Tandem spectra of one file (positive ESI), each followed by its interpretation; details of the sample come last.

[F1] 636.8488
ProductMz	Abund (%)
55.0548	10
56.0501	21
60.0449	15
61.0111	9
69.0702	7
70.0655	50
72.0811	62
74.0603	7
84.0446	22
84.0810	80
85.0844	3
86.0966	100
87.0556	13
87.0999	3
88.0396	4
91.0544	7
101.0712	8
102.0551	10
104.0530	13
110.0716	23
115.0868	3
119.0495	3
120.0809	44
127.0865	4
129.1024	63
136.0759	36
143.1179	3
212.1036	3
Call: Small ions: 136.0759 C8H10NO+, 129.1024 C6H13N2O+, 120.0809 C8H10N+, 102.0551 C4H8NO2+, 101.0712 C4H9N2O+, 91.0544 C7H7+, 87.0556 C3H7N2O+, 86.0966 C5H12N+, 84.0810 C5H10N+, 84.0446 C4H6NO+, 74.0603 C3H8NO+, 72.0811 C4H10N+, 70.0655 C4H8N+, 69.0702 C5H9+, 60.0449 C2H6NO+, 56.0501 C3H6N+, 55.0548 C4H7+. Possible markers: 136.0759 (tyrosine immonium), 120.0809 (phenylalanine immonium), 86.0966 (leucine or isoleucine immonium). Formula: undetermined. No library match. Elutes at 4.5 min.

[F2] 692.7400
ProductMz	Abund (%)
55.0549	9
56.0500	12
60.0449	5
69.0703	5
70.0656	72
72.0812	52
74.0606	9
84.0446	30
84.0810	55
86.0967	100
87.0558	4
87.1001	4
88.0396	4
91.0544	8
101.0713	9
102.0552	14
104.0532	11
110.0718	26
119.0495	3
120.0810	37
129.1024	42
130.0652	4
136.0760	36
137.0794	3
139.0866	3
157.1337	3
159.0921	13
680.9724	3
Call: Small ions: 159.0921 C10H11N2+, 136.0760 C8H10NO+, 129.1024 C6H13N2O+, 120.0810 C8H10N+, 102.0552 C4H8NO2+, 101.0713 C4H9N2O+, 91.0544 C7H7+, 86.0967 C5H12N+, 84.0810 C5H10N+, 84.0446 C4H6NO+, 74.0606 C3H8NO+, 72.0812 C4H10N+, 70.0656 C4H8N+, 69.0703 C5H9+, 60.0449 C2H6NO+, 56.0500 C3H6N+, 55.0549 C4H7+. Possible markers: 136.0760 (tyrosine immonium), 120.0810 (phenylalanine immonium), 86.0967 (leucine or isoleucine immonium). Ranked ion formulas (unconfirmed): C45H94N3O+ (score 0.17, explains 93%). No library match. Elutes at 4.8 min.

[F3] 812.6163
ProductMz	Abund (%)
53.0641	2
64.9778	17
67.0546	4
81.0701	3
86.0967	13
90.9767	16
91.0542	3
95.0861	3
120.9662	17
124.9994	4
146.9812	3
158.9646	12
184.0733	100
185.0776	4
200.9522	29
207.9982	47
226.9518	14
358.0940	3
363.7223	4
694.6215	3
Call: Ion C46H87NO8P+, likely [M+H]+ of C46H86NO8P; structure open. Elutes at 11.8 min.

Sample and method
Species: Mus musculus
MS platform: Q Exactive
This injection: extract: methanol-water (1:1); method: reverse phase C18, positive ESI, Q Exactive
Data set: ABX 3D Mouse Plates 1-16
Accession: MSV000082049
